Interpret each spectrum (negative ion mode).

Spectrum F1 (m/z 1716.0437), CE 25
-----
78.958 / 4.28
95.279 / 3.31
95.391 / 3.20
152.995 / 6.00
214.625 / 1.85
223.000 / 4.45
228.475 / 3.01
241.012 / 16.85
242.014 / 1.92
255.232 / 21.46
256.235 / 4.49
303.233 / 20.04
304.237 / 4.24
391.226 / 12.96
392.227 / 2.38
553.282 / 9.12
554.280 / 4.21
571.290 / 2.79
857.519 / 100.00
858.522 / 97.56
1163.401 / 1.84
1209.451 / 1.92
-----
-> Tentative composition C90H157O26P2-. This ion alone may not settle the call. Some main peaks are unassigned, so the spectrum may be mixed. It comes off at 449 s.

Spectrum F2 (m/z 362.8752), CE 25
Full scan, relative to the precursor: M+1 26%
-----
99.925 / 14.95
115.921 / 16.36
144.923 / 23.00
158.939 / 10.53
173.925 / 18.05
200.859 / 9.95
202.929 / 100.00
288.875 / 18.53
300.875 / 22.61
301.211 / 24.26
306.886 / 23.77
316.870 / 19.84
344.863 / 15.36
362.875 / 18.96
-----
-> Reads as inorganic or metal-containing ion. It comes off at 449 s.

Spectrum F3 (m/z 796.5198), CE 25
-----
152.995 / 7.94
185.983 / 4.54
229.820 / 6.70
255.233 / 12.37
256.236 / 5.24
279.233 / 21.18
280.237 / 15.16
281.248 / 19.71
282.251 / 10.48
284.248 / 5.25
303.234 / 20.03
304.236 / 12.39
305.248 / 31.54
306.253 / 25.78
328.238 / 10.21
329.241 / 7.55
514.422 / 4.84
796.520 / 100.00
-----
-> Tentative composition C44H76O10P-. What was isolated is the M+1 isotope of that ion. It comes off at 450 s.

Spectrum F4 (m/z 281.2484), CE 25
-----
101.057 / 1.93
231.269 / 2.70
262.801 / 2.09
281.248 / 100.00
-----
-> Tentative composition C18H33O2-. May be an in-source fragment. It comes off at 450 s.

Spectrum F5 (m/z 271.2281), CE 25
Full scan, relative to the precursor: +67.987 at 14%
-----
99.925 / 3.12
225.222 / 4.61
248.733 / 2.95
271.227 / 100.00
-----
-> Ion formula C16H31O3-; adduct and structure open. It comes off at 451 s.

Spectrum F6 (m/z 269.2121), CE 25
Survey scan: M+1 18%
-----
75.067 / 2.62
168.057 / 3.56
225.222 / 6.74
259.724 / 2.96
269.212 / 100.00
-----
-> Ion formula C16H29O3-; adduct and structure open. It comes off at 452 s.

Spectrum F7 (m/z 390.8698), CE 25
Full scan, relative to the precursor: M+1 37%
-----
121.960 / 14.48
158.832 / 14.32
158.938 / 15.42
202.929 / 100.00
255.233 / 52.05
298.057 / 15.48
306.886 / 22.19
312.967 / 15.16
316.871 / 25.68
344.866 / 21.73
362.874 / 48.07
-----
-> Reads as inorganic or metal-containing ion. It comes off at 452 s.

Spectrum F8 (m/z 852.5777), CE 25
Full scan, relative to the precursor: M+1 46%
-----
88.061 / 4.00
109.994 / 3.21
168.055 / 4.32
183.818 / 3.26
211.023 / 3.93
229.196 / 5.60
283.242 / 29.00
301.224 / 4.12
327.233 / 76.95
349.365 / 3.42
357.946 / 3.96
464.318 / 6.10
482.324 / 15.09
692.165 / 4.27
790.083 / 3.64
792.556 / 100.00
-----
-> Probably PC 38:5, C46H82NO8P, as [M+HCOO]-. It comes off at 453 s.
Peak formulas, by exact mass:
  229.196 = C17H25-
  283.242 = C21H31-
  327.233 = C22H31O2-
  464.318 = C30H42NO3-
  482.324 = C23H49NO7P-
  792.556 = C45H79NO8P- (loss of C2H4O2)

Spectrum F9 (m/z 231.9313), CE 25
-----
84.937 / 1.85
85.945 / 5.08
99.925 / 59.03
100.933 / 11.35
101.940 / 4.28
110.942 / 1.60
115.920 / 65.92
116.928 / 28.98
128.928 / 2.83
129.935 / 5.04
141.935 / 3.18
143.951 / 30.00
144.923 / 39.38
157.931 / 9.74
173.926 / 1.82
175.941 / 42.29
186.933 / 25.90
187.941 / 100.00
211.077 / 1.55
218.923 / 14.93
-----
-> Reads as inorganic or metal-containing ion. It comes off at 455 s.

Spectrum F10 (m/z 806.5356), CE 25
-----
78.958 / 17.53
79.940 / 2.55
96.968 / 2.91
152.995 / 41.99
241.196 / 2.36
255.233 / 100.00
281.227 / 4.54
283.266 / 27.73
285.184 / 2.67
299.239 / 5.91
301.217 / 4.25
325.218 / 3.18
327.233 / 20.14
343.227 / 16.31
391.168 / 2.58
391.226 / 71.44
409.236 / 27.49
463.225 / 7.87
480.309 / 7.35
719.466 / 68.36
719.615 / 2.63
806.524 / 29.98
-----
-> No formula scored well. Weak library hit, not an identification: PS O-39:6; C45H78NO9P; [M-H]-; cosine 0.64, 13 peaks. The spectrum may be mixed. It comes off at 458 s.

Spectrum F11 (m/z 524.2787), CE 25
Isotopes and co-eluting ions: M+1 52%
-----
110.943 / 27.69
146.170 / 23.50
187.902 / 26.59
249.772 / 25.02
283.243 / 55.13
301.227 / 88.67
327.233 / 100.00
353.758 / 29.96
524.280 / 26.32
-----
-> Tentative composition C27H43NO7P-. It comes off at 459 s.

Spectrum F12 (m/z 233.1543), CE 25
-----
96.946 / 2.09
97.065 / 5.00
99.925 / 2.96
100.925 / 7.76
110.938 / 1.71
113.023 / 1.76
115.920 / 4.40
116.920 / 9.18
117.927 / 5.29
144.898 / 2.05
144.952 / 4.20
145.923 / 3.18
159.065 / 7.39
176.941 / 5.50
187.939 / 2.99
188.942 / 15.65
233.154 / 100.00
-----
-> Reads as inorganic or metal-containing ion. A better scan would help confirm this. It comes off at 459 s.

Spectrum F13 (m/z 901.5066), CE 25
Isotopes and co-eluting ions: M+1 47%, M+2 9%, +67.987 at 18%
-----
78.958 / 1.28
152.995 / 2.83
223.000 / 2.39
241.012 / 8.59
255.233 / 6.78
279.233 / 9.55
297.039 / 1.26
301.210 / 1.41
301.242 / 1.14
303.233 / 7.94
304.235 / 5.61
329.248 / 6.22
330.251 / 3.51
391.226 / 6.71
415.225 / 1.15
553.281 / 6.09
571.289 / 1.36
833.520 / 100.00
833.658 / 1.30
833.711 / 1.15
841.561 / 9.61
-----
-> Tentatively the lipid PI 34:2 (C43H79O13P, [M-H+HCOONa]-). This ion alone may not settle the call. It comes off at 460 s.
Peak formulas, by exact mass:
  255.233 = C16H31O2-
  279.233 = C18H31O2-
  303.233 = C20H31O2-
  329.248 = C22H33O2-
  391.226 = C26H31O3-
  833.520 = C43H78O13P- (loss of CHNaO2)

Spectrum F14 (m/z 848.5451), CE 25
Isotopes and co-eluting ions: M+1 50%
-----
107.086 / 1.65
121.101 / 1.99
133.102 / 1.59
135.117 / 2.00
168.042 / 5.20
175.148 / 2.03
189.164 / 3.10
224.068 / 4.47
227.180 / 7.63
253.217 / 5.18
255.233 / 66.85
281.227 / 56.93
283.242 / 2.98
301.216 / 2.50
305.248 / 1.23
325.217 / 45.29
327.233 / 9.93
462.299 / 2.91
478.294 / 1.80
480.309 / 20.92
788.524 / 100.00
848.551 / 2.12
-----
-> Tentatively the lipid PC 38:7 (C46H78NO8P, [M+HCOO]-). It comes off at 461 s.
Peak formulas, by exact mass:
  168.042 = C4H11NO4P-
  224.068 = C7H15NO5P-
  227.180 = C17H23-
  253.217 = C16H29O2-
  255.233 = C16H31O2-
  281.227 = C21H29-
  325.217 = C22H29O2-
  327.233 = C22H31O2-
  480.309 = C23H47NO7P-
  788.524 = C45H75NO8P- (loss of C2H4O2)
  848.551 = precursor

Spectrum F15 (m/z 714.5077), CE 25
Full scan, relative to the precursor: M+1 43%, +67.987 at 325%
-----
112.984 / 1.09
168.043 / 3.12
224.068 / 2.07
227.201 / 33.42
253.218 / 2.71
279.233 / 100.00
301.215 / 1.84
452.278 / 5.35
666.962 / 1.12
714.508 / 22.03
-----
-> Ion C39H73NO8P-, likely [M-H]- of C39H74NO8P; structure open. Likely class: Glycerophospholipids. It comes off at 462 s.
Peak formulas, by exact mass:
  227.201 = C14H27O2-
  279.233 = C18H31O2-
  452.278 = C21H43NO7P-
  714.508 = precursor
Ranked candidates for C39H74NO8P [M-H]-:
  CCCCCC=CCC=CCCCCCCCC(=O)OC(COC(=O)CCCCCCCCCCCCC)COP(=O)(O)OCCN(C)C (0.26)
  CCCCCC=CCC=CCCCCCCCC(=O)OCC(COP(=O)(O)OCCN(C)C)OC(=O)CCCCCCCCCCCCC (0.22)
  something else (0.52)

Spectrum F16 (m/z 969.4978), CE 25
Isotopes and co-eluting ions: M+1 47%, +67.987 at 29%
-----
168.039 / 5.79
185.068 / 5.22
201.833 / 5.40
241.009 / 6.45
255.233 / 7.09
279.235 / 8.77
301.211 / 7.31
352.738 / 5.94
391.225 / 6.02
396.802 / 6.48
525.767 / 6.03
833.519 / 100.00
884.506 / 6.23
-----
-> Tentative composition C47H77F3O15P-. This ion alone may not settle the call. It comes off at 463 s.

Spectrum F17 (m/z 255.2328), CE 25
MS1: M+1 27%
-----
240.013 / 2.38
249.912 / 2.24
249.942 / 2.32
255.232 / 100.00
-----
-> Tentative composition C16H31O2-. May be an in-source fragment. It comes off at 464 s.

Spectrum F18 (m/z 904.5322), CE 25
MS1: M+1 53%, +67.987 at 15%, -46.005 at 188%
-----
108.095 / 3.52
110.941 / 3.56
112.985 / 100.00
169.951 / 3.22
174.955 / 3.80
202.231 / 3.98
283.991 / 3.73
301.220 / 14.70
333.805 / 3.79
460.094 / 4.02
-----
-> Tentative composition C47H80NNaO12P-. This ion alone may not settle the call. It comes off at 466 s.
Peak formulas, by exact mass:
  112.985 = C2H2NaO4-

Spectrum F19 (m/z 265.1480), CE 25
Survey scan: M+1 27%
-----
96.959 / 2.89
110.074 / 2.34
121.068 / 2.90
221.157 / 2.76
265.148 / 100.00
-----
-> Reads as inorganic or metal-containing ion. A better scan would help confirm this. It comes off at 467 s.

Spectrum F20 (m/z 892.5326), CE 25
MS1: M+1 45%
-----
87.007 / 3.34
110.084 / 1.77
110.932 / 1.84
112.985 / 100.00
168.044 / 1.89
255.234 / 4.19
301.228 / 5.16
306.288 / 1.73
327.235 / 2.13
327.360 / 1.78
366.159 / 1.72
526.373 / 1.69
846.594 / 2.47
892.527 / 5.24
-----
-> Tentative composition C46H80NNaO12P-. This ion alone may not settle the call. It comes off at 471 s.
Peak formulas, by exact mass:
  112.985 = C2H2NaO4-
  255.234 = C16H31O2-
  892.527 = precursor

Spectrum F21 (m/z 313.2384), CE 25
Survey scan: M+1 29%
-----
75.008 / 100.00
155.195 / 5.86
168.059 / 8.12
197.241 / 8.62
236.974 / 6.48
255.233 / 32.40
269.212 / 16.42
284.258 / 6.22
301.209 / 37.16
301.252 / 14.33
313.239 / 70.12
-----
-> Ion C18H33O4-, likely [M-H]- of C18H34O4; structure open. It comes off at 471 s.

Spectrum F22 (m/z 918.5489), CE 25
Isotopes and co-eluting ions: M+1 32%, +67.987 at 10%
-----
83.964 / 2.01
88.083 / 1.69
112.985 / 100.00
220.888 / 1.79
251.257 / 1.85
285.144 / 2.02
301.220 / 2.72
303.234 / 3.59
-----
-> Tentative composition C48H82NNaO12P-. This ion alone may not settle the call. It comes off at 472 s.
Peak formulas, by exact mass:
  112.985 = C2H2NaO4-

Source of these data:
Species: Mus musculus
Instrument: Thermo Q Exactive Plus Orbitrap
Preparation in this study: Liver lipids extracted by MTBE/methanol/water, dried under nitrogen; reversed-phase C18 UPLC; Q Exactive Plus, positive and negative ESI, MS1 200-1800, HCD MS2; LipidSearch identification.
Run details: method: negative mode, reversed phase C18; treatment: 24 h fasting then N-acetylcysteine; genotype: wild type; time: 3 h NAC; material: liver
Project: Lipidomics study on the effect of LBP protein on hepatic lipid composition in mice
